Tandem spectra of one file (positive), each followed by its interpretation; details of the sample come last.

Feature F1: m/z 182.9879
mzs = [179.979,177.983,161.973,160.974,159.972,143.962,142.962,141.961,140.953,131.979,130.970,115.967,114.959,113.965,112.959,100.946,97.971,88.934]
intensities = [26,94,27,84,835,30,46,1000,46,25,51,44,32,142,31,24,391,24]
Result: Reads as inorganic or metal-containing ion. Eluted at 0.8 min.

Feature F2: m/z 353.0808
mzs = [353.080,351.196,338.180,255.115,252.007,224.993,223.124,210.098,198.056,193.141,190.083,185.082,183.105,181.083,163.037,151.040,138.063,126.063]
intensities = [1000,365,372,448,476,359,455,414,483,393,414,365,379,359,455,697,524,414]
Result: Composition C18H18KO5+; not identified further. Another ion of the same compound would help confirm this. Much of the strong signal is not assigned to this ion. Eluted at 1.9 min.

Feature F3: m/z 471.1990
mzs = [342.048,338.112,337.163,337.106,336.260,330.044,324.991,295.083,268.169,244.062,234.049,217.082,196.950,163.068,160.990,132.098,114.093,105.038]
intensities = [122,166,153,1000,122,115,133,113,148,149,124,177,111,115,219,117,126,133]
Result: Formula candidates: C25H31N2O5S+, score 0.08. Eluted at 1.1 min.

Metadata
Organism or sample type: Homo sapiens
Mass spectrometer: maXis
Preparation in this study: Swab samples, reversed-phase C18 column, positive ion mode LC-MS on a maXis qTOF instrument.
Run details: method: C18 column, positive mode, maXis; material: skin swab, hand
Study: Surferbiome Morocco
